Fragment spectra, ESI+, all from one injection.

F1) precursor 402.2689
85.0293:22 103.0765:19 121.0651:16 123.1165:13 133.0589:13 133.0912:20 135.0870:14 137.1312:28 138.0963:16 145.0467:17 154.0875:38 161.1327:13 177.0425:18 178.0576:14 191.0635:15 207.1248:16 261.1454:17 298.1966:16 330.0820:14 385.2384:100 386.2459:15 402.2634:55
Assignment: Ion formula C17H40NO9+; adduct and structure open. A better scan would help confirm this. RT 2.2 min.

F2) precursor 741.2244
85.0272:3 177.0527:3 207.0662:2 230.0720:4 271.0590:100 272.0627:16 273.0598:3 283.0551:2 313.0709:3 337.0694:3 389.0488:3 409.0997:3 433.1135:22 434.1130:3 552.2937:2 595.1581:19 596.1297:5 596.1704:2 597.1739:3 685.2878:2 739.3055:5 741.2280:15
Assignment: C33H41O19+; most likely C33H40O19 as [M+H]+. No structure assigned. Estimated probability 0.83. RT 1.9 min.
Peaks:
  271.0590 = C15H11O5+
  595.1581 = C27H31O15+
  741.2280 = precursor

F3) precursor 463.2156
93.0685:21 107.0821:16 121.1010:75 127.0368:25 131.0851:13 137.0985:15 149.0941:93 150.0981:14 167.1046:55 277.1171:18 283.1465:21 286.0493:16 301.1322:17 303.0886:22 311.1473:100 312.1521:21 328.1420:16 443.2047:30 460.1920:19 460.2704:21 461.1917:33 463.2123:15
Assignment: Tentative composition C21H35O11+. A better scan would help confirm this. Estimated probability 0.77. RT 2.0 min.
Peaks:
  93.0685 = C7H9+
  121.1010 = C9H13+
  127.0368 = C6H7O3+
  131.0851 = C10H11+
  149.0941 = C10H13O+
  167.1046 = C10H15O2+
  303.0886 = C9H19O11+
  311.1473 = C16H23O6+
  463.2123 = precursor

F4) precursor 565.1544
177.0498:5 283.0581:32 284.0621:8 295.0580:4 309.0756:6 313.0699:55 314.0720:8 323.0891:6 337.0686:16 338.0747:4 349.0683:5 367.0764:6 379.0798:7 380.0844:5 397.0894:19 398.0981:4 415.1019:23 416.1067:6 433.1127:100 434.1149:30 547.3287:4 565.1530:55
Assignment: Tentatively O=c1cc(-c2ccc(O)cc2)oc2c(C3OC(CO)C(O)C(O)C3OC3OC(CO)C(O)C3O)c(O)cc(O)c12 or a related isomer (C26H28O14, [M+H]+). Likely class: Flavonoids. Estimated probability 0.52. RT 2.1 min.
Peaks:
  283.0581 = C16H11O5+
  309.0756 = C18H13O5+
  313.0699 = C17H13O6+
  323.0891 = C19H15O5+
  337.0686 = C19H13O6+
  367.0764 = C20H15O7+
  397.0894 = C21H17O8+
  415.1019 = C21H19O9+
  433.1127 = C21H21O10+
  565.1530 = precursor
Possible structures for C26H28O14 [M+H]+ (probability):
  Isovitexin 2''-O-arabinoside, O=c1cc(-c2ccc(O)cc2)oc2cc(O)c(C3OC(CO)C(O)C(O)C3OC3OCC(O)C(O)C3O)c(O)c12: 0.10
  O=c1cc(-c2ccc(O)cc2)oc2c(C3OC(CO)C(O)C(O)C3OC3OCC(O)C(O)C3O)c(O)cc(O)c12: 0.06
  O=c1cc(-c2ccc(O)cc2)oc2c(C3OC(CO)C(O)C(O)C3OC3OC(CO)C(O)C3O)c(O)cc(O)c12: 0.04
  something else: 0.80

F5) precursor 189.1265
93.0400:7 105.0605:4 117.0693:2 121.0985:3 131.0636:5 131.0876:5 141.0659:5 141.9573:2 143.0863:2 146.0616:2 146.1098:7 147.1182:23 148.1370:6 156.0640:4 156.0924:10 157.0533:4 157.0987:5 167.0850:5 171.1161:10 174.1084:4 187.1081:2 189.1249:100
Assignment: Ion formula C13H17O+; adduct and structure open. A better scan would help confirm this. RT 2.2 min.

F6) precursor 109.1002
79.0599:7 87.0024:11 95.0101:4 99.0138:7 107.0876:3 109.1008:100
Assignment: Ion formula C8H13+; adduct and structure open. A better scan would help confirm this. RT 2.0 min.

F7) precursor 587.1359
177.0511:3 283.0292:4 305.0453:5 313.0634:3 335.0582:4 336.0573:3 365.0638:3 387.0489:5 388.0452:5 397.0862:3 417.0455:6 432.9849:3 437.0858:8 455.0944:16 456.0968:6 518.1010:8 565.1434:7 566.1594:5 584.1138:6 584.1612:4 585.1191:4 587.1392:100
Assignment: Tentative composition C26H28NaO14+. Likely class: Flavonoids. Estimated probability 0.83. RT 2.2 min.
Peaks:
  177.0511 = C8H10NaO3+
  387.0489 = C13H16NaO12+
  587.1392 = precursor

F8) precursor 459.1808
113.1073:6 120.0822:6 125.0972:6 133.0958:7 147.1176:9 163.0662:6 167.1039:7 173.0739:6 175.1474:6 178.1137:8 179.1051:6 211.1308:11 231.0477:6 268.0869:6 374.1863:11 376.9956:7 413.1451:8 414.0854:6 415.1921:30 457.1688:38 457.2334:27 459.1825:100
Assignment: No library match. No confident formula. Neutral losses: CO2 to 415.1921. Low-mass fragments fit 125.0972 C8H13O+, 113.1073 C6H13N2+. RT 2.0 min.

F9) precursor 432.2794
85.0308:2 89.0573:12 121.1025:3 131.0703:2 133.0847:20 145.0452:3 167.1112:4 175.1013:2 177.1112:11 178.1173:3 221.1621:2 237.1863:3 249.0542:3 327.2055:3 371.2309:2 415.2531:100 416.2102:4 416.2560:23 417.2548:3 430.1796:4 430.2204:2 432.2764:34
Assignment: [M+NH4]+ of C18H38O10, probably Nonaethylene glycol, OCCOCCOCCOCCOCCOCCOCCOCCOCCO. Likely class: Organooxygen compounds. Estimated probability 0.84. RT 1.9 min.
Peaks:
  133.0847 = C6H13O3+
  177.1112 = C8H17O4+
  415.2531 = C18H39O10+ loss of NH3
  432.2764 = precursor
Possible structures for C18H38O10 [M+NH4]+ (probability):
  Nonaethylene glycol, OCCOCCOCCOCCOCCOCCOCCOCCOCCO: 0.84
  something else: 0.16

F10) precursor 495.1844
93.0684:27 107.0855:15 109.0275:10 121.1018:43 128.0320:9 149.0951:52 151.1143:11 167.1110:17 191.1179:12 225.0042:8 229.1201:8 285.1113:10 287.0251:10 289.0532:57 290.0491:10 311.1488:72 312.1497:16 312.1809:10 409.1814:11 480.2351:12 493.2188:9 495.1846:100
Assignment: Tentative composition C24H31O11+. Estimated probability 0.67. RT 2.2 min.
Peaks:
  93.0684 = C7H9+
  107.0855 = C8H11+
  109.0275 = C6H5O2+
  121.1018 = C9H13+
  149.0951 = C10H13O+
  225.0042 = C9H5O7+
  229.1201 = C15H17O2+
  285.1113 = C17H17O4+
  289.0532 = C11H13O9+
  311.1488 = C16H23O6+
  409.1814 = C21H29O8+ loss of C3H2O3
  495.1846 = precursor

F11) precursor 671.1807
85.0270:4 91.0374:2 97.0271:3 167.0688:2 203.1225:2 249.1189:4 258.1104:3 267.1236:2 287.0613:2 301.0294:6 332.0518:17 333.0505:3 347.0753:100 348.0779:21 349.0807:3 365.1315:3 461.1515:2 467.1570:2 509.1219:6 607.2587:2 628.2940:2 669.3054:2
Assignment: C29H35O18+; most likely C29H34O18 as [M+H]+. No structure assigned. Likely class: Flavonoids. Estimated probability 0.94. RT 2.1 min.
Peaks:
  347.0753 = C17H15O8+
  509.1219 = C23H25O13+
Possible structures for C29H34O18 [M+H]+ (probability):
  COc1cc(-c2oc3cc(O)c(OC)c(O)c3c(=O)c2OC2OC(COC3OC(CO)C(O)C(O)C3O)C(O)C(O)C2O)ccc1O: 0.08
  Limocitrin 3-O-sophoroside, COc1cc(-c2oc3c(OC)c(O)cc(O)c3c(=O)c2OC2OC(CO)C(O)C(O)C2OC2OC(CO)C(O)C(O)C2O)ccc1O: 0.03
  COc1cc(-c2oc3c(OC)c(O)cc(O)c3c(=O)c2OC2OC(COC3OC(CO)C(O)C(O)C3O)C(O)C(O)C2O)ccc1O (in silico): 0.03
  something else: 0.86

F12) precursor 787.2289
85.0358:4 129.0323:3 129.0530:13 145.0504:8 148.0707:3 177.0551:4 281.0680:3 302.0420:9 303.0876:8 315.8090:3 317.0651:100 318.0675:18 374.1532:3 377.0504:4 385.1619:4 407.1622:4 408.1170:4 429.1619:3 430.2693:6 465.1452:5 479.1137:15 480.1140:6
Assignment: C34H43O21+; most likely C34H42O21 as [M+H]+. No structure assigned. Estimated probability 0.99. RT 2.1 min.
Peaks:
  129.0530 = C6H9O3+
  145.0504 = C6H9O4+
  303.0876 = C16H15O6+
  317.0651 = C16H13O7+
  465.1452 = C15H29O16+
  479.1137 = C22H23O12+
Possible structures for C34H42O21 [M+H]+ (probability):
  COc1cc(-c2oc3cc(O)cc(O)c3c(=O)c2OC2OC(COC3OC(C)C(O)C(O)C3O)C(O)C(O)C2OC2OC(CO)C(O)C(O)C2O)ccc1O: 0.08
  COc1cc(-c2oc3cc(O)cc(O)c3c(=O)c2OC2OC(CO)C(O)C(O)C2OC2OC(C)C(O)C(O)C2OC2OC(CO)C(O)C(O)C2O)ccc1O: 0.04
  something else: 0.88

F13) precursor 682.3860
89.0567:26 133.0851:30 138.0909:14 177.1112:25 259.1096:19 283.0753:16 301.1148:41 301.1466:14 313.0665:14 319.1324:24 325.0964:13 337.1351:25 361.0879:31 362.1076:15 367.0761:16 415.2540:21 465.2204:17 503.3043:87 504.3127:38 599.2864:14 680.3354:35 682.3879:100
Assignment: Tentative composition C28H60NO17+. A better scan would help confirm this. Estimated probability 0.85. RT 2.1 min.
Peaks:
  133.0851 = C6H13O3+
  177.1112 = C8H17O4+
  259.1096 = C19H15O+
  283.0753 = C20H11O2+
  301.1466 = C11H25O9+
  319.1324 = C21H19O3+
  362.1076 = C14H20NO10+
  415.2540 = C18H39O10+
  465.2204 = C17H37O14+
  503.3043 = C22H47O12+
  504.3127 = C25H46NO9+
  682.3879 = precursor

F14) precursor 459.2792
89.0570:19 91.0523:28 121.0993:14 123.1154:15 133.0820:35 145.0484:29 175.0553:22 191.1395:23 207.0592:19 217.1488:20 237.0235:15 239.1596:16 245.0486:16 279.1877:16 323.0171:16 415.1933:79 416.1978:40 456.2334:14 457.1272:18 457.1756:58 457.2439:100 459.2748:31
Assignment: Ion formula C20H43O11+; adduct and structure open. A better scan would help confirm this. RT 2.1 min.

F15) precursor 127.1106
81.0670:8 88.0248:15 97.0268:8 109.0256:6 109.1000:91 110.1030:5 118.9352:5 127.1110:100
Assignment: C8H15O+; most likely C8H14O as [M+H]+. No structure assigned. Estimated probability 0.74. RT 1.9 min.
Peaks:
  109.1000 = C8H13+ loss of H2O
  127.1110 = precursor
Possible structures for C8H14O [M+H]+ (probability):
  sulcatone, CC(=O)CCC=C(C)C: 0.16
  5-Octen-2-one, CCC=CCCC(C)=O: 0.10
  Cyclooctanone, O=C1CCCCCCC1: 0.05
  5-Methyl-5-hepten-2-one, CC=C(C)CCC(C)=O: 0.04
  something else: 0.65

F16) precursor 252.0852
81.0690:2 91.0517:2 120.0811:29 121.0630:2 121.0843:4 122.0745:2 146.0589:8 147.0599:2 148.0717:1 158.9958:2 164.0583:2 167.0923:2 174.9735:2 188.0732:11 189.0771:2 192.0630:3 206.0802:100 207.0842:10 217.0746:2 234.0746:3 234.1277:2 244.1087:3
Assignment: [M+H]+ of C12H13NO5, probably n-carboxyacetyl-d-phenylalanine, O=C(O)CC(=O)NC(Cc1ccccc1)C(=O)O. Likely class: Carboxylic acids and derivatives. Estimated probability 0.72. RT 2.0 min.
Peaks:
  120.0811 = C8H10N+ phenylalanine immonium
  146.0589 = C9H8NO+
  206.0802 = C11H12NO3+ loss of CH2O2
Possible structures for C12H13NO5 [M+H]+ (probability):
  n-carboxyacetyl-d-phenylalanine, O=C(O)CC(=O)NC(Cc1ccccc1)C(=O)O: 0.72
  something else: 0.28

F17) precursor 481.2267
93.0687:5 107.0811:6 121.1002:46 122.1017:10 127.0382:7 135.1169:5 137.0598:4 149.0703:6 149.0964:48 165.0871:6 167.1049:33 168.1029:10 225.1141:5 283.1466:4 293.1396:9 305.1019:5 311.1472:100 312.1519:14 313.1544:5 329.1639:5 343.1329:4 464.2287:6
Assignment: Ion formula C21H37O12+; adduct and structure open. Estimated probability 0.94. RT 2.0 min.
Peaks:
  93.0687 = C7H9+
  121.1002 = C9H13+
  127.0382 = C6H7O3+
  135.1169 = C10H15+
  137.0598 = C8H9O2+
  149.0964 = C10H13O+
  167.1049 = C10H15O2+

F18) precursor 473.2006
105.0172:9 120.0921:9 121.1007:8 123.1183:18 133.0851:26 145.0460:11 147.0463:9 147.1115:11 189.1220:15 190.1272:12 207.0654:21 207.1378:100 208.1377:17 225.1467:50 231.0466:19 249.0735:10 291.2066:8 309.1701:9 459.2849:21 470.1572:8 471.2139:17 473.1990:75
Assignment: Tentative composition C22H33O11+. Estimated probability 0.82. RT 2.1 min.
Peaks:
  105.0172 = C3H5O4+
  121.1007 = C9H13+
  133.0851 = C6H13O3+
  207.0654 = C11H11O4+
  207.1378 = C13H19O2+
  225.1467 = C13H21O3+
  231.0466 = C9H11O7+
  249.0735 = C13H13O5+
  309.1701 = C17H25O5+
  473.1990 = precursor

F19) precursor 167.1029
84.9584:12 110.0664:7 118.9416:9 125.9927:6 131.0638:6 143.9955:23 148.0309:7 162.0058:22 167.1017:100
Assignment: Tentative composition C6H11N6+. A better scan would help confirm this. RT 1.9 min.

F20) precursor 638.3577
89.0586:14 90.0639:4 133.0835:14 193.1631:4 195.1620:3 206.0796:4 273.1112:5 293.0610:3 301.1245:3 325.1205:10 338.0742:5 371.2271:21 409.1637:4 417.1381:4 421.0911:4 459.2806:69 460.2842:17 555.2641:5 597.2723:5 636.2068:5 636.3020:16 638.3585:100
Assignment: C26H56NO16+; most likely C26H52O16 as [M+NH4]+. No structure assigned. Likely class: Organooxygen compounds. A better scan would help confirm this. Estimated probability 0.87. RT 1.9 min.
Peaks:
  89.0586 = C4H9O2+
  206.0796 = C11H12NO3+
  273.1112 = C16H17O4+
  325.1205 = C23H17O2+
  338.0742 = C11H16NO11+
  371.2271 = C16H35O9+
  459.2806 = C20H43O11+
  638.3585 = precursor
Possible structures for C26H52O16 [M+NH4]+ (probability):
  OCCOCCOCCOCCOCCOCCOCCOCCOCCOCCOC1OC(CO)C(O)C(O)C1O (in silico): 0.17
  something else: 0.83

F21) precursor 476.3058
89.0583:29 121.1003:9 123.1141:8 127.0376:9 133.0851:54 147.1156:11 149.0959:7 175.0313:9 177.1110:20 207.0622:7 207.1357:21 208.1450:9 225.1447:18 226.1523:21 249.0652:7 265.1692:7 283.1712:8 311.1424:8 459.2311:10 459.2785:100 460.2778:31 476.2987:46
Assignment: Tentative composition C20H46NO11+. Estimated probability 0.65. RT 2.1 min.
Peaks:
  89.0583 = C4H9O2+
  121.1003 = C9H13+
  127.0376 = C6H7O3+
  133.0851 = C6H13O3+
  147.1156 = C11H15+
  149.0959 = C10H13O+
  177.1110 = C8H17O4+
  207.0622 = C11H11O4+
  207.1357 = C13H19O2+
  283.1712 = C12H27O7+
  459.2785 = C20H43O11+ loss of NH3
  460.2778 = C19H42NO11+ loss of CH4

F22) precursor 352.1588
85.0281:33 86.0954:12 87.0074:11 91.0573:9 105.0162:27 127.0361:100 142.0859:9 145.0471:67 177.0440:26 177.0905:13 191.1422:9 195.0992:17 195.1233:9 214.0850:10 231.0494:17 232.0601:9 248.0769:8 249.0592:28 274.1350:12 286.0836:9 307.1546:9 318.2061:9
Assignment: Ion formula C14H26NO9+; adduct and structure open. A better scan would help confirm this. Some main peaks are unassigned, so the spectrum may be mixed. RT 2.0 min.

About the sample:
Sample origin: Citrus sinensis
MS platform: maXis 4G
Material: leaf
Extract: ethanol (100%)
Project: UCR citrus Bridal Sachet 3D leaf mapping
